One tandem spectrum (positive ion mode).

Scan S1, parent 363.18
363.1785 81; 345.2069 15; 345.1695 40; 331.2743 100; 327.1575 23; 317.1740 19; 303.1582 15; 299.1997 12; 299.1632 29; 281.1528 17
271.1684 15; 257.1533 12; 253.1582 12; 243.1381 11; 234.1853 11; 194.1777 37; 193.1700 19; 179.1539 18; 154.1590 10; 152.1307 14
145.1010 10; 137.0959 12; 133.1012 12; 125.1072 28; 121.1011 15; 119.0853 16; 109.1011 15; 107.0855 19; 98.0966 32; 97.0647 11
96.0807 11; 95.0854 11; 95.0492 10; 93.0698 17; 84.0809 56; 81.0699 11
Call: Fragments with one fitting formula: 154.1590 C10H20N+, 137.0959 C9H13O+, 133.1012 C10H13+, 125.1072 C7H13N2+, 121.1011 C9H13+, 119.0853 C9H11+, 109.1011 C8H13+, 107.0855 C8H11+, 98.0966 C6H12N+, 97.0647 C6H9O+, 96.0807 C6H10N+, 95.0854 C7H11+, 95.0492 C6H7O+, 93.0698 C7H9+, 84.0809 C5H10N+, 81.0699 C6H9+. Observed at 7.9 min.

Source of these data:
Source given for the study: environmental samples
Acquired on: Q Exactive
Material: seawater dissolved organic matter
Method: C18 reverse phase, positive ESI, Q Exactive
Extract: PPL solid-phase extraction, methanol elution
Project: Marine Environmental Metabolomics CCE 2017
